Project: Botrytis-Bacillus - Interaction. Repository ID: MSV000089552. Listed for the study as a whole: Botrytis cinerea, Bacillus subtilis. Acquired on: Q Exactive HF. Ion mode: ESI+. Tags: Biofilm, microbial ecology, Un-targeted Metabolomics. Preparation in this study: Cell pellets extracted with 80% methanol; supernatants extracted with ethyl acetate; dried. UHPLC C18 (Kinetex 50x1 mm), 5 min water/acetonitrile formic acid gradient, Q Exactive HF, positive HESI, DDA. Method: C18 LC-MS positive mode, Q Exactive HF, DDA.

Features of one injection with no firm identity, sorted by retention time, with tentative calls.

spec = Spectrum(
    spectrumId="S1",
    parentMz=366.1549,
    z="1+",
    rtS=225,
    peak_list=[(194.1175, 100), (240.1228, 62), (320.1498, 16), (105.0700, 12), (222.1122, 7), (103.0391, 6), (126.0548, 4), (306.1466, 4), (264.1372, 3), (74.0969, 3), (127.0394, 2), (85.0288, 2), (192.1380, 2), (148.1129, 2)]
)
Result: Likely formula C18H23NO7 ([M+H]+, ion C18H24NO7+). Class: Carboxylic acids and derivatives. Estimated probability 0.82.
Assigned peaks: m/z 320.1498 C17H22NO5+ (loss of CH2O2); m/z 240.1228 C12H18NO4+; m/z 222.1122 C12H16NO3+; m/z 194.1175 C11H16NO2+; m/z 126.0548 C6H8NO2+; m/z 105.0700 C8H9+; m/z 103.0391 C4H7O3+

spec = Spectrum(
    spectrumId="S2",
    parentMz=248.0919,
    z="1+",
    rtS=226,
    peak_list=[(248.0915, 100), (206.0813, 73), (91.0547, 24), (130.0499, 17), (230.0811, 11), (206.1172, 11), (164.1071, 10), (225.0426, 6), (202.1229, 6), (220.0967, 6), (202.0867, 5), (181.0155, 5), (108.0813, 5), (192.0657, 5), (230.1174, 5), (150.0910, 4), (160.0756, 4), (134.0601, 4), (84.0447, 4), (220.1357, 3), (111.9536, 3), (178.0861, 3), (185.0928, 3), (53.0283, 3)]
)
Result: The ion is C13H14NO4+. A better scan would help confirm this. Estimated probability 0.97.
Assigned peaks: m/z 248.0915 precursor; m/z 230.0811 C13H12NO3+ (loss of H2O); m/z 220.0967 C12H14NO3+ (loss of CO); m/z 206.0813 C11H12NO3+ (loss of C2H2O); m/z 202.0867 C12H12NO2+ (loss of CH2O2); m/z 192.0657 C10H10NO3+ (loss of C3H4O); m/z 164.1071 C10H14NO+ (loss of C3O3); m/z 160.0756 C10H10NO+ (loss of C3H4O3); m/z 150.0910 C9H12NO+ (loss of C4H2O3); m/z 134.0601 C8H8NO+; m/z 130.0499 C5H8NO3+; m/z 108.0813 C7H10N+; m/z 91.0547 C7H7+; m/z 84.0447 C4H6NO+

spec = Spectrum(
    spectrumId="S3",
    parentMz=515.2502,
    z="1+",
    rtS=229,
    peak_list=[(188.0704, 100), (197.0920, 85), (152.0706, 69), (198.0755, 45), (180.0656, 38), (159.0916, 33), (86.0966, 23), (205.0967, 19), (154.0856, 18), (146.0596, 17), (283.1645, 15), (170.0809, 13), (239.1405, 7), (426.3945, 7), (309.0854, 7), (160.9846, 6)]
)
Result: Low-mass fragments fit 152.0706 C8H10NO2+, 86.0966 C5H12N+. Possible markers: 86.0966 (leucine or isoleucine immonium).

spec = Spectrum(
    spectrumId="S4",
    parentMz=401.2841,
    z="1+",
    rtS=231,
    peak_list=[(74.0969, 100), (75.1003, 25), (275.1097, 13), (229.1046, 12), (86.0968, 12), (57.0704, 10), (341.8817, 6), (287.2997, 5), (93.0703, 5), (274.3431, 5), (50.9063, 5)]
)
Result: Low-mass fragments fit 93.0703 C7H9+, 86.0968 C5H12N+, 74.0969 C4H12N+, 57.0704 C4H9+.

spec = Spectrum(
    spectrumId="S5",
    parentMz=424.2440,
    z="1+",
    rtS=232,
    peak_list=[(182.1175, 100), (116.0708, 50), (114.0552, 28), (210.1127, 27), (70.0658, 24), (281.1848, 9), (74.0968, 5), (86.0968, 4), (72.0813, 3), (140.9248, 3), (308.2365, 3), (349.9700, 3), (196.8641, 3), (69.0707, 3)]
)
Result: Likely formula C21H33N3O6 ([M+H]+, ion C21H34N3O6+). Class: Carboxylic acids and derivatives. Estimated probability 0.82.
Assigned peaks: m/z 210.1127 C11H16NO3+; m/z 182.1175 C10H16NO2+; m/z 116.0708 C5H10NO2+; m/z 114.0552 C5H8NO2+; m/z 74.0968 C4H12N+; m/z 70.0658 C4H8N+

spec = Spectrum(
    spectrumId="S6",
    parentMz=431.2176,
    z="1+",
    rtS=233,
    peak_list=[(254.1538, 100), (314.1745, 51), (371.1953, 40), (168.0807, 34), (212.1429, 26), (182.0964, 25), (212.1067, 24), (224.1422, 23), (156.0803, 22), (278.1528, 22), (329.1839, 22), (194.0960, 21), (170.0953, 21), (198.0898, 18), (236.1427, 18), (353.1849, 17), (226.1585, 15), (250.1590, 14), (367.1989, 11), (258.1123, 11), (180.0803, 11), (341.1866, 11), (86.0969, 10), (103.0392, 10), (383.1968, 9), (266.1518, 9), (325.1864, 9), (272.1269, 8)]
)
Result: Likely formula C23H30N2O6 ([M+H]+, ion C23H31N2O6+). Estimated probability 0.82.
Assigned peaks: m/z 383.1968 C22H27N2O4+ (loss of CH4O2); m/z 367.1989 C19H29NO6+•; m/z 353.1849 C18H27NO6+•; m/z 341.1866 C20H25N2O3+ (loss of C3H6O3); m/z 329.1839 C16H27NO6+•; m/z 278.1528 C16H22O4+•; m/z 258.1123 C15H16NO3+; m/z 254.1538 C17H20NO+; m/z 250.1590 C18H20N+; m/z 212.1429 C15H18N+; m/z 212.1067 C14H14NO+; m/z 198.0898 C10H14O4+•; m/z 194.0960 C14H12N+; m/z 182.0964 C13H12N+; m/z 180.0803 C13H10N+; m/z 168.0807 C12H10N+; m/z 156.0803 C11H10N+; m/z 103.0392 C4H7O3+; m/z 86.0969 C5H12N+

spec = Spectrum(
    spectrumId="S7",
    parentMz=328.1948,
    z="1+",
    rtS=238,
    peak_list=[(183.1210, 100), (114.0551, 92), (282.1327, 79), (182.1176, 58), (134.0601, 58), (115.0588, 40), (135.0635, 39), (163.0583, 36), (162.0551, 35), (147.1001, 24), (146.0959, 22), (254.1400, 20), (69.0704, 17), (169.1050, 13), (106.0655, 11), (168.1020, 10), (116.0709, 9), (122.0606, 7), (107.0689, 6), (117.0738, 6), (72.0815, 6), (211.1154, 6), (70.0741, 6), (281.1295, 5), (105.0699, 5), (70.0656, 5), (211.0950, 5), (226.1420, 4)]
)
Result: The ion is C16H27N2O5+. The selected precursor is its M+1 isotope peak.

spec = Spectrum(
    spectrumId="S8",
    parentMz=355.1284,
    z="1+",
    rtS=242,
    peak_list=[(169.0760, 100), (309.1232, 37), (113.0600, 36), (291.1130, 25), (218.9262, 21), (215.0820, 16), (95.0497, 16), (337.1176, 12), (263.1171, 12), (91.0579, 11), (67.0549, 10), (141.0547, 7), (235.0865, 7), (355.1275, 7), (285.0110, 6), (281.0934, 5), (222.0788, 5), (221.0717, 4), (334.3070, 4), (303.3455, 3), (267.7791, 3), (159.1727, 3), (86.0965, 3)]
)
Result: Best ion formula, uncertain: C19H19N2O5+. Estimated probability 0.51.
Assigned peaks: m/z 355.1275 precursor; m/z 309.1232 C18H17N2O3+ (loss of CH2O2); m/z 291.1130 C18H15N2O2+ (loss of CH2O2 + H2O); m/z 281.0934 C16H13N2O3+ (loss of C3H6O2); m/z 235.0865 C15H11N2O+; m/z 215.0820 C12H11N2O2+; m/z 169.0760 C11H9N2+; m/z 141.0547 C7H9O3+; m/z 113.0600 C6H9O2+; m/z 95.0497 C6H7O+; m/z 67.0549 C5H7+

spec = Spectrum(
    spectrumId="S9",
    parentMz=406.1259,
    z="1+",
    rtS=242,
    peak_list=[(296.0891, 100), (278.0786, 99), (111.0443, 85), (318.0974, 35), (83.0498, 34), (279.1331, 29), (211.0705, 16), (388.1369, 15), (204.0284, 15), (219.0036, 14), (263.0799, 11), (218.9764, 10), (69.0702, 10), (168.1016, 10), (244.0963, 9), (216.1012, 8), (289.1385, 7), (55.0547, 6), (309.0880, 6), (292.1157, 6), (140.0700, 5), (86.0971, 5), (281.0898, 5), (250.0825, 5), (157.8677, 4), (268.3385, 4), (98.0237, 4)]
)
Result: Best ion formula, uncertain: C21H21NNaO6+. Estimated probability 0.51.
Assigned peaks: m/z 318.0974 C16H16NO6+ (loss of C5H5Na); m/z 296.0891 C15H15NNaO4+; m/z 278.0786 C15H13NNaO3+; m/z 263.0799 C13H13NO5+•; m/z 168.1016 C9H14NO2+; m/z 140.0700 C7H10NO2+; m/z 111.0443 C6H7O2+; m/z 86.0971 C5H12N+; m/z 83.0498 C5H7O+; m/z 69.0702 C5H9+; m/z 55.0547 C4H7+

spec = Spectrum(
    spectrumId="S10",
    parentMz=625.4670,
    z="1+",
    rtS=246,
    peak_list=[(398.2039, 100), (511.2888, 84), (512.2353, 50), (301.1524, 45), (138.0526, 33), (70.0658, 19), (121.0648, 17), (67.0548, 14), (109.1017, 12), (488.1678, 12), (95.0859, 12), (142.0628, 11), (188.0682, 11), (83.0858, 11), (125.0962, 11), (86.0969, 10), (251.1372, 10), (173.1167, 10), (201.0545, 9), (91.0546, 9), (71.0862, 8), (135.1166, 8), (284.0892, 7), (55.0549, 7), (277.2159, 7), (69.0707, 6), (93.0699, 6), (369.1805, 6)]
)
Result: Low-mass fragments fit 125.0962 C8H13O+, 121.0648 C8H9O+, 109.1017 C8H13+, 95.0859 C7H11+, 93.0699 C7H9+, 91.0546 C7H7+, 86.0969 C5H12N+, 83.0858 C6H11+, 71.0862 C5H11+, 67.0548 C5H7+.

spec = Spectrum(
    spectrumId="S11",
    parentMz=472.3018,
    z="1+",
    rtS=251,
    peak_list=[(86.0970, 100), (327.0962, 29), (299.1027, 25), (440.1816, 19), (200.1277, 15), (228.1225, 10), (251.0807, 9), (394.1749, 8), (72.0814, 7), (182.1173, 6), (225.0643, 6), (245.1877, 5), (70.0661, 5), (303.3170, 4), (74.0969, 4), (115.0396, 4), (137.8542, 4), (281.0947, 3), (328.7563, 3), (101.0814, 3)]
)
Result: Likely formula C23H41N3O7 ([M+H]+, ion C23H42N3O7+). A better scan would help confirm this. Estimated probability 0.90.
Assigned peaks: m/z 200.1277 C10H18NO3+; m/z 182.1173 C10H16NO2+; m/z 86.0970 C5H12N+; m/z 74.0969 C4H12N+; m/z 72.0814 C4H10N+; m/z 70.0661 C4H8N+

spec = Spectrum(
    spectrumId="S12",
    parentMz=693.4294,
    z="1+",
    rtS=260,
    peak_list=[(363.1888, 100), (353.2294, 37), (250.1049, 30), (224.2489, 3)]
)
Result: Not annotated.

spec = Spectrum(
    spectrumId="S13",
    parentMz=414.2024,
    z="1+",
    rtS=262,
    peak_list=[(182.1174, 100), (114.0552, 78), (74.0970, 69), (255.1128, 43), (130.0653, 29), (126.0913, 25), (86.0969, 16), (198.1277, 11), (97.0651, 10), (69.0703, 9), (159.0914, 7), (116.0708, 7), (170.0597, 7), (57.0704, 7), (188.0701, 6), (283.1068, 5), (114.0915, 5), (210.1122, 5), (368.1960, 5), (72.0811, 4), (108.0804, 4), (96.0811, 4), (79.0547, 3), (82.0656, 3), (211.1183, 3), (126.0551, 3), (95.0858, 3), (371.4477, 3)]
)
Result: Likely formula C22H27N3O5 ([M+H]+, ion C22H28N3O5+). Estimated probability 0.76.
Assigned peaks: m/z 255.1128 C15H15N2O2+; m/z 210.1122 C11H16NO3+; m/z 198.1277 C14H16N+; m/z 188.0701 C11H10NO2+; m/z 182.1174 C10H16NO2+; m/z 170.0597 C11H8NO+; m/z 159.0914 C10H11N2+; m/z 130.0653 C9H8N+; m/z 126.0913 C7H12NO+; m/z 116.0708 C5H10NO2+; m/z 114.0915 C6H12NO+; m/z 114.0552 C5H8NO2+; m/z 97.0651 C6H9O+; m/z 86.0969 C5H12N+; m/z 74.0970 C4H12N+; m/z 72.0811 C4H10N+; m/z 69.0703 C5H9+; m/z 57.0704 C4H9+

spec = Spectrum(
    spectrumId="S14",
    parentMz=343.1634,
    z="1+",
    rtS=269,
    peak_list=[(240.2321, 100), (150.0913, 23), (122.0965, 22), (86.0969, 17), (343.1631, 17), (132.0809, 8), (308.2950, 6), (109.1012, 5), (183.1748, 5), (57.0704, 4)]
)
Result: The ion is C17H24N2NaO4+. This ion alone may not settle the call. Some main peaks are unassigned, so the spectrum may be mixed.

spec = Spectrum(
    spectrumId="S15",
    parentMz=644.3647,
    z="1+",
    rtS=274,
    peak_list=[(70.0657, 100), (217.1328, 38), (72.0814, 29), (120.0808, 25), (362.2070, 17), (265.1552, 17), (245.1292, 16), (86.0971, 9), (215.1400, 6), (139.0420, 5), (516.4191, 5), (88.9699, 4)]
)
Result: Low-mass fragments fit 120.0808 C8H10N+, 72.0814 C4H10N+, 70.0657 C4H8N+. Possible markers: 120.0808 (phenylalanine immonium), 70.0657 (proline immonium).
